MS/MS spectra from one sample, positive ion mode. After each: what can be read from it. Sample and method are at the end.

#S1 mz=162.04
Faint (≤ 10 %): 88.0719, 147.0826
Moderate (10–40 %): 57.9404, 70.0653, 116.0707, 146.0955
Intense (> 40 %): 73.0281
Low-mass fragments fit 73.0281 C3H5O2+. Observed at 12.0 min.

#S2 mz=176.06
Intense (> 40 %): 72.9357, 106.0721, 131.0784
Likely inorganic or metal-containing ion. A better scan would help confirm this. (p = 0.78). Observed at 12.0 min.

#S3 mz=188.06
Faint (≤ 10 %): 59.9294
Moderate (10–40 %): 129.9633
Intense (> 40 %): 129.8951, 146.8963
Likely inorganic or metal-containing ion. A better scan would help confirm this. (p = 0.78). Observed at 12.1 min.

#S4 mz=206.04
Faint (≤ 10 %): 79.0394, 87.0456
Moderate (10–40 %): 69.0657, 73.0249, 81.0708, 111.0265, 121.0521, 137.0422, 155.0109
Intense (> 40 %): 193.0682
Likely inorganic or metal-containing ion. A better scan would help confirm this. (p = 0.78). Observed at 12.1 min.

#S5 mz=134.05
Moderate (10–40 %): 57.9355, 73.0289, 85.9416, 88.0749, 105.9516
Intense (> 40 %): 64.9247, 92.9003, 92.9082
Likely inorganic or metal-containing ion. A better scan would help confirm this. (p = 0.78). Observed at 12.1 min.

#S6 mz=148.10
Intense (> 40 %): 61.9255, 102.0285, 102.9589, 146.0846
Likely inorganic or metal-containing ion. A better scan would help confirm this. (p = 0.78). Observed at 12.1 min.

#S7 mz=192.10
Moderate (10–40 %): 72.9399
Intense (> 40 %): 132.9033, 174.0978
Likely inorganic or metal-containing ion. A better scan would help confirm this. (p = 0.78). Observed at 12.1 min.

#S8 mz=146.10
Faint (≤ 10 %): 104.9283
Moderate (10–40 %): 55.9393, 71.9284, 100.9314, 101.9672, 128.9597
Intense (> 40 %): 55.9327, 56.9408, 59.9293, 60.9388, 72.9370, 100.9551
Likely inorganic or metal-containing ion. (p = 0.80). Observed at 12.1 min.

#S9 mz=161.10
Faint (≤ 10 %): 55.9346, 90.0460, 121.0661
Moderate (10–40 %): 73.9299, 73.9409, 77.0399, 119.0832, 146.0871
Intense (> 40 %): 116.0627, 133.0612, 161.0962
Likely inorganic or metal-containing ion. A better scan would help confirm this. (p = 0.78). Observed at 12.1 min.

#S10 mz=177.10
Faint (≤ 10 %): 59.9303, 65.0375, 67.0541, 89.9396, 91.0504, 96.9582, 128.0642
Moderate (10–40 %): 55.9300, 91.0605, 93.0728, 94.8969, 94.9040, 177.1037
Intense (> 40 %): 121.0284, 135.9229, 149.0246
Likely inorganic or metal-containing ion. A better scan would help confirm this. (p = 0.78). Observed at 12.1 min.

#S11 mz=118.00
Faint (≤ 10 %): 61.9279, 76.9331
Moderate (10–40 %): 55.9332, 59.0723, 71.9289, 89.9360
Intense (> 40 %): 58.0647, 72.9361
Likely inorganic or metal-containing ion. (p = 0.80). Observed at 12.1 min.

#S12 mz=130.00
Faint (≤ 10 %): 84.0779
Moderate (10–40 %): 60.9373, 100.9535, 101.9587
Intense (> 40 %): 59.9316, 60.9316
Likely inorganic or metal-containing ion. (p = 0.80). Observed at 12.1 min.

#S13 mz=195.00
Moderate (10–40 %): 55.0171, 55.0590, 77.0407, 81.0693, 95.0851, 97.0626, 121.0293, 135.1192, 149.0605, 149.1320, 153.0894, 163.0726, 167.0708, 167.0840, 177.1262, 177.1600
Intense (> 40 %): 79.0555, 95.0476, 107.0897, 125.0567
No annotation. Observed at 12.1 min.

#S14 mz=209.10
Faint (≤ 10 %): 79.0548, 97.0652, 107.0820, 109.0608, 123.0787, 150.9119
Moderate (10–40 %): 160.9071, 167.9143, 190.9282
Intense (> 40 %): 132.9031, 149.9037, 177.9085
Likely inorganic or metal-containing ion. (p = 0.80). Observed at 12.1 min.

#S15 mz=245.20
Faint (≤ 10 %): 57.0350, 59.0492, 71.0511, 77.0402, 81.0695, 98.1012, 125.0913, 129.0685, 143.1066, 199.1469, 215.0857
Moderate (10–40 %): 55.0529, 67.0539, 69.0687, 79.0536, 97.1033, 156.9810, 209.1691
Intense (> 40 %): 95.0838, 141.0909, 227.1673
Likely inorganic or metal-containing ion. A better scan would help confirm this. (p = 0.78). Observed at 12.1 min.

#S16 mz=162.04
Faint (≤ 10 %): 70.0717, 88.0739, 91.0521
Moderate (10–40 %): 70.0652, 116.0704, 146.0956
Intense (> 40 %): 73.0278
Not annotated. Observed at 12.1 min.

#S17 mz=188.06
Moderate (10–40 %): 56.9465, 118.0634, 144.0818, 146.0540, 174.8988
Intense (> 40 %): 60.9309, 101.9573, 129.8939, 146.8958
Likely inorganic or metal-containing ion. (p = 0.80). Observed at 12.1 min.

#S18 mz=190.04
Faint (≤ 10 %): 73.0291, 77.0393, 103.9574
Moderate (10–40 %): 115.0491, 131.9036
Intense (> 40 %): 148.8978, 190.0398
Likely inorganic or metal-containing ion. A better scan would help confirm this. (p = 0.78). Observed at 12.1 min.

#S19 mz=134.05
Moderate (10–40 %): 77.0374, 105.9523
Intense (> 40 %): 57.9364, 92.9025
Likely inorganic or metal-containing ion. A better scan would help confirm this. (p = 0.78). Observed at 12.1 min.

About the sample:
Organism or sample type: Mus musculus
MS platform: ABI Sciex 5600 TripleTOF
Genotype: wild type
Treatment: none (chow diet)
Material: serum
This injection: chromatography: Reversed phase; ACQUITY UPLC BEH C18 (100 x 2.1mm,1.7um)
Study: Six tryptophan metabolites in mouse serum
